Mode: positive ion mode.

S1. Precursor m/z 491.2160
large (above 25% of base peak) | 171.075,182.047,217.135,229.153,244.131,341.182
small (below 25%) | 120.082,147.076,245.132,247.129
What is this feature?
Likely formula C20H34N4O8S ([M+H]+, ion C20H35N4O8S+). This scan alone may not settle the call. Retention 121 s.
Peak formulas, by exact mass: 147.076: C5H11N2O3+; 171.075: C7H11N2O3+; 182.047: C5H12NO4S+; 229.153: C11H21N2O3+

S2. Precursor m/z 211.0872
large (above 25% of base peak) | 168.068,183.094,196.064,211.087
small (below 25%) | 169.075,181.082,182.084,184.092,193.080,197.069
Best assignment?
[M+H]+ of C13H10N2O, probably Pyocyanin, C[n+]1c2ccccc2nc2c([O-])cccc21. Retention 112 s.
Candidates for C13H10N2O [M+H]+, with the chance of each: Pyocyanin, C[n+]1c2ccccc2nc2c([O-])cccc21 0.89; something else 0.11
Peak formulas, by exact mass: 169.075: C11H9N2+ (loss of C2H2O); 183.094: C12H11N2+ (loss of CO); 197.069: C12H9N2O+ (loss of CH2); 211.087: C13H11N2O+ (precursor)

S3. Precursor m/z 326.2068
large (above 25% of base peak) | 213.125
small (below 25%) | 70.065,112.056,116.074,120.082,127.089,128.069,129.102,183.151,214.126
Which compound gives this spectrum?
Tentative composition C16H28N3O4+. Retention 119 s.
Candidates for C16H27N3O4 [M+H]+, with the chance of each: Ile-Pro-Pro, CCC(C)C(N)C(=O)N1CCCC1C(=O)N1CCCC1C(=O)O 0.39; Leu-Pro-Pro, CC(C)CC(N)C(=O)N1CCCC1C(=O)N1CCCC1C(=O)O 0.11; something else 0.50
Peak formulas, by exact mass: 70.065: C4H8N+; 120.082: C8H10N+; 129.102: C6H13N2O+; 183.151: C10H19N2O+

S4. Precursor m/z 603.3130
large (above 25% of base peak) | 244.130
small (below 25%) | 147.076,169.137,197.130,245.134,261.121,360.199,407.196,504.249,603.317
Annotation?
Likely CC(C)C(N)C(=O)N1CCCC1C(=O)NC(Cc1ccc(O)cc1)C(=O)N1CCCC1C(=O)NC(CCC(N)=O)C(=O)O or a close isomer (C29H42N6O8, [M+H]+). Retention 127 s.
Candidates for C29H42N6O8 [M+H]+, with the chance of each: CC(C)C(N)C(=O)N1CCCC1C(=O)NC(Cc1ccc(O)cc1)C(=O)N1CCCC1C(=O)NC(CCC(N)=O)C(=O)O 0.76; something else 0.24
Peak formulas, by exact mass: 147.076: C5H11N2O3+; 197.130: C10H17N2O2+; 244.130: C10H18N3O4+; 504.249: C24H34N5O7+ (loss of C5H9NO); 603.317: C29H43N6O8+ (precursor)

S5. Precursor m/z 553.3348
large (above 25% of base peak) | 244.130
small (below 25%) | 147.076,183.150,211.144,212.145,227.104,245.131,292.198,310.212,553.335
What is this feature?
[M+H]+ of C26H44N6O7; a weak lead is CC(C)CC(N)C(=O)N1CCCC1C(=O)NC(C(=O)N1CCCC1C(=O)NC(CCC(N)=O)C(=O)O)C(C)C or something close to it. Retention 135 s.
Candidates for C26H44N6O7 [M+H]+, with the chance of each: CC(C)CC(N)C(=O)N1CCCC1C(=O)NC(C(=O)N1CCCC1C(=O)NC(CCC(N)=O)C(=O)O)C(C)C 0.54; CCC(C)C(N)C(=O)N1CCCC1C(=O)NC(C(=O)N1CCCC1C(=O)NC(CCC(N)=O)C(=O)O)C(C)C (in silico) 0.07; something else 0.39
Peak formulas, by exact mass: 147.076: C5H11N2O3+; 183.150: C10H19N2O+; 211.144: C11H19N2O2+; 553.335: C26H45N6O7+ (precursor)

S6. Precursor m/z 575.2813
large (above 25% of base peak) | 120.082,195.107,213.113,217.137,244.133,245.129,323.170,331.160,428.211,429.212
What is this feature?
[M+H]+ of C27H38N6O8; a weak lead is NC(=O)CCC(NC(=O)C1CCCN1C(=O)C1CCCN1C(=O)C(N)Cc1ccccc1)C(=O)NC(CO)C(=O)O or something close to it. Likely class: Polypeptides. This scan alone may not settle the call. Retention 119 s.
Candidates for C27H38N6O8 [M+H]+, with the chance of each: NC(=O)CCC(NC(=O)C1CCCN1C(=O)C1CCCN1C(=O)C(N)Cc1ccccc1)C(=O)NC(CO)C(=O)O 0.69; something else 0.31
Peak formulas, by exact mass: 120.082: C8H10N+; 195.107: C5H15N4O4+; 244.133: C15H18NO2+; 245.129: C14H17N2O2+

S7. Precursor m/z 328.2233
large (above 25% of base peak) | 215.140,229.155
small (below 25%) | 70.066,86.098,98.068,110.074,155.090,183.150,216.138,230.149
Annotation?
Likely formula C16H29N3O4 ([M+H]+, ion C16H30N3O4+). Retention 136 s.
Candidates for C16H29N3O4 [M+H]+, with the chance of each: Ile-Pro-Val, CCC(C)C(N)C(=O)N1CCCC1C(=O)NC(C(=O)O)C(C)C 0.19; CCC(C)C(NC(=O)C1CCCN1C(=O)C(N)C(C)C)C(=O)O 0.18; Diprotin B, CC(C)CC(NC(=O)C1CCCN1C(=O)C(N)C(C)C)C(=O)O 0.12; something else 0.51
Peak formulas, by exact mass: 70.066: C4H8N+; 86.098: C5H12N+; 183.150: C10H19N2O+; 216.138: C14H18NO+; 229.155: C11H21N2O3+ (loss of C5H9NO); 230.149: C10H20N3O3+ (loss of C6H10O)

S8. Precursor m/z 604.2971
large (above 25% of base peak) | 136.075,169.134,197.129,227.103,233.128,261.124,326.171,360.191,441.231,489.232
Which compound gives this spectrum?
Likely beta-casochemotide-1, CC(C)C(NC(=O)C1CCCN1C(=O)C(N)Cc1ccc(O)cc1)C(=O)NC(CCC(=O)O)C(=O)N1CCCC1C(=O)O or a close isomer (C29H41N5O9, [M+H]+). Likely class: Polypeptides. Retention 139 s.
Candidates for C29H41N5O9 [M+H]+, with the chance of each: beta-casochemotide-1, CC(C)C(NC(=O)C1CCCN1C(=O)C(N)Cc1ccc(O)cc1)C(=O)NC(CCC(=O)O)C(=O)N1CCCC1C(=O)O 0.74; something else 0.26
Peak formulas, by exact mass: 136.075: C8H10NO+; 169.134: C9H17N2O+; 197.129: C10H17N2O2+; 227.103: C10H15N2O4+; 233.128: C13H17N2O2+; 261.124: C14H17N2O3+; 489.232: C24H33N4O7+

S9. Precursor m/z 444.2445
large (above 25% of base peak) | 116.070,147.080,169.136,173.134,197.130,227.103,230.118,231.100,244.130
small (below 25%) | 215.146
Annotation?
Likely formula C19H33N5O7 ([M+H]+, ion C19H34N5O7+). This scan alone may not settle the call. Retention 117 s.
Peak formulas, by exact mass: 116.070: C5H10NO2+; 147.080: C10H11O+; 173.134: C13H17+; 227.103: C10H15N2O4+; 230.118: C14H16NO2+; 231.100: C14H15O3+; 244.130: C10H18N3O4+

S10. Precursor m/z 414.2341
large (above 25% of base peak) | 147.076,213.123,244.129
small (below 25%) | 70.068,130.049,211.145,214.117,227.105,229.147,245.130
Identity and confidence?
Likely formula C18H31N5O6 ([M+H]+, ion C18H32N5O6+). This scan alone may not settle the call. Retention 117 s.
Peak formulas, by exact mass: 130.049: C5H8NO3+; 147.076: C5H11N2O3+; 211.145: C11H19N2O2+; 213.123: C10H17N2O3+; 214.117: C9H16N3O3+; 227.105: C15H15O2+; 244.129: C10H18N3O4+

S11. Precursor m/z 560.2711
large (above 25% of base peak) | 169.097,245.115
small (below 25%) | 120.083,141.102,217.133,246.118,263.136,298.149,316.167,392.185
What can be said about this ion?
Likely CC(N)C(=O)N1CCCC1C(=O)NC(Cc1ccccc1)C(=O)N1CCCC1C(=O)NC(CCC(=O)O)C(=O)O or a close isomer (C27H37N5O8, [M+H]+). Retention 144 s.
Candidates for C27H37N5O8 [M+H]+, with the chance of each: CC(N)C(=O)N1CCCC1C(=O)NC(Cc1ccccc1)C(=O)N1CCCC1C(=O)NC(CCC(=O)O)C(=O)O 0.77; something else 0.23
Peak formulas, by exact mass: 120.083: C8H10N+; 141.102: C7H13N2O+; 169.097: C8H13N2O2+; 217.133: C13H17N2O+

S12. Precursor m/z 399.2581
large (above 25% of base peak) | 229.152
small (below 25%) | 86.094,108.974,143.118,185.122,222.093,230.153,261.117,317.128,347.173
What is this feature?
Tentative composition C19H35N4O5+. Retention 142 s.
Candidates for C19H34N4O5 [M+H]+, with the chance of each: CCC(C)C(NC(=O)C1CCCN1C(=O)C(NC(=O)C(C)N)C(C)C)C(=O)O 0.19; CCC(C)C(NC(=O)C1CCCN1C(=O)C(NC(=O)CN)C(C)CC)C(=O)O (in silico) 0.03; something else 0.78
Peak formulas, by exact mass: 143.118: C7H15N2O+; 229.152: C11H21N2O3+; 261.117: C9H17N4O5+

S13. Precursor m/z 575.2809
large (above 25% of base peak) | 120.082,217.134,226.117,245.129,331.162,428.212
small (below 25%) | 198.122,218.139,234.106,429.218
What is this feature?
Likely NC(=O)CCC(NC(=O)C1CCCN1C(=O)C1CCCN1C(=O)C(N)Cc1ccccc1)C(=O)NC(CO)C(=O)O or a close isomer (C27H38N6O8, [M+H]+). Likely class: Polypeptides. Retention 140 s.
Candidates for C27H38N6O8 [M+H]+, with the chance of each: NC(=O)CCC(NC(=O)C1CCCN1C(=O)C1CCCN1C(=O)C(N)Cc1ccccc1)C(=O)NC(CO)C(=O)O 0.73; something else 0.27
Peak formulas, by exact mass: 120.082: C8H10N+; 198.122: C9H16N3O2+; 217.134: C13H17N2O+; 234.106: C8H16N3O5+; 245.129: C14H17N2O2+

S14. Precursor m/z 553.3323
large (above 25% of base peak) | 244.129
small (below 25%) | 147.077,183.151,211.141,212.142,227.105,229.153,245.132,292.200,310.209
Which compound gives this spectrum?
[M+H]+ of C26H44N6O7; a weak lead is CC(C)CC(N)C(=O)N1CCCC1C(=O)NC(C(=O)N1CCCC1C(=O)NC(CCC(N)=O)C(=O)O)C(C)C or something close to it. Retention 133 s.
Candidates for C26H44N6O7 [M+H]+, with the chance of each: CC(C)CC(N)C(=O)N1CCCC1C(=O)NC(C(=O)N1CCCC1C(=O)NC(CCC(N)=O)C(=O)O)C(C)C 0.54; CCC(C)C(N)C(=O)N1CCCC1C(=O)NC(C(=O)N1CCCC1C(=O)NC(CCC(N)=O)C(=O)O)C(C)C (in silico) 0.07; something else 0.39
Peak formulas, by exact mass: 147.077: C5H11N2O3+; 183.151: C10H19N2O+; 211.141: C6H19N4O4+; 244.129: C10H18N3O4+

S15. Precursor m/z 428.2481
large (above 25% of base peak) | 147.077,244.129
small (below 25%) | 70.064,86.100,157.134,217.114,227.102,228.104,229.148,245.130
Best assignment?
Tentative composition C19H34N5O6+. This scan alone may not settle the call. Retention 113 s.
Candidates for C19H33N5O6 [M+H]+, with the chance of each: CCC(C)C(NC(=O)C(C)N)C(=O)N1CCCC1C(=O)NC(CCC(N)=O)C(=O)O (in silico) 0.08; CC(C)CC(NC(=O)C(C)N)C(=O)N1CCCC1C(=O)NC(CCC(N)=O)C(=O)O (in silico) 0.05; something else 0.87
Peak formulas, by exact mass: 70.064: C4H8N+; 147.077: C5H11N2O3+; 157.134: C8H17N2O+; 227.102: C10H15N2O4+; 244.129: C10H18N3O4+

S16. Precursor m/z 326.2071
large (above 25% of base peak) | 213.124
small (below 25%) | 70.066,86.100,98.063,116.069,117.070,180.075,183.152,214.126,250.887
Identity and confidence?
[M+H]+ of C16H27N3O4; a weak lead is Ile-Pro-Pro, CCC(C)C(N)C(=O)N1CCCC1C(=O)N1CCCC1C(=O)O or something close to it. Likely class: Polypeptides. Retention 108 s.
Candidates for C16H27N3O4 [M+H]+, with the chance of each: Ile-Pro-Pro, CCC(C)C(N)C(=O)N1CCCC1C(=O)N1CCCC1C(=O)O 0.34; Leu-Pro-Pro, CC(C)CC(N)C(=O)N1CCCC1C(=O)N1CCCC1C(=O)O 0.30; something else 0.36
Peak formulas, by exact mass: 70.066: C4H8N+; 180.075: C8H10N3O2+; 213.124: C10H17N2O3+

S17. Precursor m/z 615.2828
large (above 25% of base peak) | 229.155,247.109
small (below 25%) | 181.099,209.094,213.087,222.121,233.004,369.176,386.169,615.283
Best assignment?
Likely formula C26H42N6O9S ([M+H]+, ion C26H43N6O9S+). This scan alone may not settle the call. Retention 123 s.
Candidates for C26H42N6O9S [M+H]+, with the chance of each: CSCCC(NC(=O)C1CCCN1C(=O)C(CCC(=O)O)NC(=O)C(CCCCN)NC(=O)C1CCC(=O)N1)C(=O)O (in silico) 0.21; something else 0.79
Peak formulas, by exact mass: 222.121: C6H16N5O4+; 229.155: C11H21N2O3+; 615.283: C26H43N6O9S+ (precursor)

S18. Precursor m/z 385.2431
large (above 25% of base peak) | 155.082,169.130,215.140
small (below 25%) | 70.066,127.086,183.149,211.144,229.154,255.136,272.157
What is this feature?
Likely formula C18H32N4O5 ([M+H]+, ion C18H33N4O5+). This scan alone may not settle the call. Retention 136 s.
Candidates for C18H32N4O5 [M+H]+, with the chance of each: CC(C)CC(N)C(=O)NCC(=O)N1CCCC1C(=O)NC(C(=O)O)C(C)C (in silico) 0.08; CCC(C)C(N)C(=O)NCC(=O)N1CCCC1C(=O)NC(C(=O)O)C(C)C (in silico) 0.06; something else 0.86
Peak formulas, by exact mass: 70.066: C4H8N+; 127.086: C6H11N2O+; 155.082: C7H11N2O2+; 183.149: C10H19N2O+; 211.144: C11H19N2O2+; 215.140: C10H19N2O3+; 229.154: C11H21N2O3+

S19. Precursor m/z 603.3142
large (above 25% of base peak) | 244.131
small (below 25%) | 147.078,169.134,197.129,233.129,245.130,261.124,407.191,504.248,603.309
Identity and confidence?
Likely CC(C)C(N)C(=O)N1CCCC1C(=O)NC(Cc1ccc(O)cc1)C(=O)N1CCCC1C(=O)NC(CCC(N)=O)C(=O)O or a close isomer (C29H42N6O8, [M+H]+). Likely class: Polypeptides. Retention 129 s.
Candidates for C29H42N6O8 [M+H]+, with the chance of each: CC(C)C(N)C(=O)N1CCCC1C(=O)NC(Cc1ccc(O)cc1)C(=O)N1CCCC1C(=O)NC(CCC(N)=O)C(=O)O 0.78; something else 0.22
Peak formulas, by exact mass: 169.134: C9H17N2O+; 197.129: C10H17N2O2+; 233.129: C13H17N2O2+; 504.248: C24H34N5O7+ (loss of C5H9NO); 603.309: C29H43N6O8+ (precursor)

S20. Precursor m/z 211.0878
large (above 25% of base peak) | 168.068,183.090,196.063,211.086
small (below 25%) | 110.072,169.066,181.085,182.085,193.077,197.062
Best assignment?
[M+H]+ of C13H10N2O, probably Pyocyanin, C[n+]1c2ccccc2nc2c([O-])cccc21. Likely class: Diazanaphthalenes. Retention 108 s.
Candidates for C13H10N2O [M+H]+, with the chance of each: Pyocyanin, C[n+]1c2ccccc2nc2c([O-])cccc21 0.89; something else 0.11
Peak formulas, by exact mass: 169.066: C12H9O+ (loss of CH2N2); 183.090: C12H11N2+ (loss of CO); 211.086: C13H11N2O+ (precursor)

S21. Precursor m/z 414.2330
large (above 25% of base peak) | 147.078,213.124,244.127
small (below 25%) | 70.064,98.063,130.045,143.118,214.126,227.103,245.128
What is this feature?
Tentative composition C18H32N5O6+. This scan alone may not settle the call. Retention 113 s.
Peak formulas, by exact mass: 70.064: C4H8N+; 143.118: C7H15N2O+; 147.078: C5H11N2O3+; 213.124: C10H17N2O3+; 227.103: C10H15N2O4+

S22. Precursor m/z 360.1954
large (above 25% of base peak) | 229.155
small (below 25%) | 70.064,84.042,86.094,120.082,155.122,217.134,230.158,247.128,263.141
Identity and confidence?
Tentative composition C16H30N3O4S+. Retention 140 s.
Candidates for C16H29N3O4S [M+H]+, with the chance of each: Met-Pro-Ile, CCC(C)C(NC(=O)C1CCCN1C(=O)C(N)CCSC)C(=O)O 0.32; Met-Ile-Pro, CCC(C)C(NC(=O)C(N)CCSC)C(=O)N1CCCC1C(=O)O 0.06; Met-Pro-Leu, CSCCC(N)C(=O)N1CCCC1C(=O)NC(CC(C)C)C(=O)O 0.05; something else 0.57
Peak formulas, by exact mass: 70.064: C4H8N+; 120.082: C8H10N+; 229.155: C11H21N2O3+; 247.128: C14H19N2S+

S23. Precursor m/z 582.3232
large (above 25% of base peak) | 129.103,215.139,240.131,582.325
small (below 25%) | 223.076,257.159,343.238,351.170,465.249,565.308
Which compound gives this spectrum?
Likely formula C26H43N7O8 ([M+H]+, ion C26H44N7O8+). This scan alone may not settle the call. Retention 108 s.
Candidates for C26H43N7O8 [M+H]+, with the chance of each: CC(C)C(NC(=O)C1CCCN1C(=O)C(CCCCN)NC(=O)C(CCC(N)=O)NC(=O)C1CCC(=O)N1)C(=O)O (in silico) 0.14; something else 0.86
Peak formulas, by exact mass: 129.103: C6H13N2O+; 215.139: C10H19N2O3+; 240.131: C6H18N5O5+; 343.238: C21H31N2O2+; 351.170: C16H23N4O5+; 582.325: C26H44N7O8+ (precursor)

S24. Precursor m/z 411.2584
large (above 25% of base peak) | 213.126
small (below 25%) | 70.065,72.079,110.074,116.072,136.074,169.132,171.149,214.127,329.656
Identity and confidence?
[M+H]+ of C20H34N4O5; a weak lead is CC(C)C(N)C(=O)NC(C(=O)N1CCCC1C(=O)N1CCCC1C(=O)O)C(C)C or something close to it. Retention 130 s.
Candidates for C20H34N4O5 [M+H]+, with the chance of each: CC(C)C(N)C(=O)NC(C(=O)N1CCCC1C(=O)N1CCCC1C(=O)O)C(C)C 0.50; CC(C)C(N)C(=O)N1CCCC1C(=O)OC(=O)C1CCCN1C(=O)C(N)C(C)C 0.05; something else 0.45
Peak formulas, by exact mass: 70.065: C4H8N+; 72.079: C4H10N+; 116.072: C5H10NO2+; 169.132: C9H17N2O+; 171.149: C9H19N2O+; 213.126: C15H17O+

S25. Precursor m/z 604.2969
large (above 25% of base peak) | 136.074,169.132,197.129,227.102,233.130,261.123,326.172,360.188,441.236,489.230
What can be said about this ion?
Likely beta-casochemotide-1, CC(C)C(NC(=O)C1CCCN1C(=O)C(N)Cc1ccc(O)cc1)C(=O)NC(CCC(=O)O)C(=O)N1CCCC1C(=O)O or a close isomer (C29H41N5O9, [M+H]+). Likely class: Polypeptides. Retention 136 s.
Candidates for C29H41N5O9 [M+H]+, with the chance of each: beta-casochemotide-1, CC(C)C(NC(=O)C1CCCN1C(=O)C(N)Cc1ccc(O)cc1)C(=O)NC(CCC(=O)O)C(=O)N1CCCC1C(=O)O 0.71; something else 0.29
Peak formulas, by exact mass: 197.129: C10H17N2O2+; 227.102: C10H15N2O4+; 261.123: C14H17N2O3+; 489.230: C24H33N4O7+

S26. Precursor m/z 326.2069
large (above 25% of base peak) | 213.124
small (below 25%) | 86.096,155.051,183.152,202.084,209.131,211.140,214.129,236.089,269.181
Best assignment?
Likely formula C16H27N3O4 ([M+H]+, ion C16H28N3O4+). Retention 117 s.
Candidates for C16H27N3O4 [M+H]+, with the chance of each: Ile-Pro-Pro, CCC(C)C(N)C(=O)N1CCCC1C(=O)N1CCCC1C(=O)O 0.35; Leu-Pro-Pro, CC(C)CC(N)C(=O)N1CCCC1C(=O)N1CCCC1C(=O)O 0.34; something else 0.31
Peak formulas, by exact mass: 86.096: C5H12N+; 155.051: C11H7O+; 202.084: C7H12N3O4+; 209.131: C11H17N2O2+; 213.124: C10H17N2O3+

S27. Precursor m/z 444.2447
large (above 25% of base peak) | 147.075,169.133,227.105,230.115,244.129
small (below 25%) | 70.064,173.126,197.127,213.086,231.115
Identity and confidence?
Likely formula C19H33N5O7 ([M+H]+, ion C19H34N5O7+). Retention 114 s.
Candidates for C19H33N5O7 [M+H]+, with the chance of each: CCC(C)C(NC(=O)C(N)CO)C(=O)N1CCCC1C(=O)NC(CCC(N)=O)C(=O)O (in silico) 0.09; CC(C)CC(NC(=O)C(N)CO)C(=O)N1CCCC1C(=O)NC(CCC(N)=O)C(=O)O (in silico) 0.06; something else 0.85
Peak formulas, by exact mass: 70.064: C4H8N+; 169.133: C9H17N2O+; 197.127: C10H17N2O2+; 213.086: C9H13N2O4+; 244.129: C10H18N3O4+

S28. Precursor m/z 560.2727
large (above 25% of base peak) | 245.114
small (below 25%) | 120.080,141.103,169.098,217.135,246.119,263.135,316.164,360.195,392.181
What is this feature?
Likely CC(N)C(=O)N1CCCC1C(=O)NC(Cc1ccccc1)C(=O)N1CCCC1C(=O)NC(CCC(=O)O)C(=O)O or a close isomer (C27H37N5O8, [M+H]+). Likely class: Polypeptides. Retention 146 s.
Candidates for C27H37N5O8 [M+H]+, with the chance of each: CC(N)C(=O)N1CCCC1C(=O)NC(Cc1ccccc1)C(=O)N1CCCC1C(=O)NC(CCC(=O)O)C(=O)O 0.76; something else 0.24
Peak formulas, by exact mass: 120.080: C8H10N+; 141.103: C7H13N2O+; 169.098: C8H13N2O2+; 217.135: C13H17N2O+; 245.114: C10H17N2O5+; 263.135: C9H19N4O5+

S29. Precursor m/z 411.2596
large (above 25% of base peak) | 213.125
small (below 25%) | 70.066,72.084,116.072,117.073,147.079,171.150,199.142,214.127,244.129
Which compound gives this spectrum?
Likely CC(C)C(N)C(=O)NC(C(=O)N1CCCC1C(=O)N1CCCC1C(=O)O)C(C)C or a close isomer (C20H34N4O5, [M+H]+). Retention 119 s.
Candidates for C20H34N4O5 [M+H]+, with the chance of each: CC(C)C(N)C(=O)NC(C(=O)N1CCCC1C(=O)N1CCCC1C(=O)O)C(C)C 0.77; something else 0.23
Peak formulas, by exact mass: 70.066: C4H8N+; 116.072: C5H10NO2+; 171.150: C9H19N2O+; 244.129: C10H18N3O4+

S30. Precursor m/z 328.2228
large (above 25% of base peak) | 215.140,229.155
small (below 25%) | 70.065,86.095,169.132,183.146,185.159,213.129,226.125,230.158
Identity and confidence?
[M+H]+ of C16H29N3O4; a weak lead is Ile-Pro-Val, CCC(C)C(N)C(=O)N1CCCC1C(=O)NC(C(=O)O)C(C)C or something close to it. Likely class: Carboxylic acids and derivatives. Retention 133 s.
Candidates for C16H29N3O4 [M+H]+, with the chance of each: Diprotin B, CC(C)CC(NC(=O)C1CCCN1C(=O)C(N)C(C)C)C(=O)O 0.30; CCC(C)C(NC(=O)C1CCCN1C(=O)C(N)C(C)C)C(=O)O 0.30; Ile-Pro-Val, CCC(C)C(N)C(=O)N1CCCC1C(=O)NC(C(=O)O)C(C)C 0.06; something else 0.34
Peak formulas, by exact mass: 70.065: C4H8N+; 86.095: C5H12N+; 169.132: C9H17N2O+; 213.129: C15H17O+; 229.155: C11H21N2O3+ (loss of C5H9NO)

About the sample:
Organism or sample type: Pseudomonas aeruginosa
Instrument: microTOF LC
Study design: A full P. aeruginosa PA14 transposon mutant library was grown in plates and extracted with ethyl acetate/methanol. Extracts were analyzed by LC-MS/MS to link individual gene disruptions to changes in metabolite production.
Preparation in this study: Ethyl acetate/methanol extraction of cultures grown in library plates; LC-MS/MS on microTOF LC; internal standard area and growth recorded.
Extract: ethyl acetate/methanol
Genotype: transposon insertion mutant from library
Strain: PA14
Title: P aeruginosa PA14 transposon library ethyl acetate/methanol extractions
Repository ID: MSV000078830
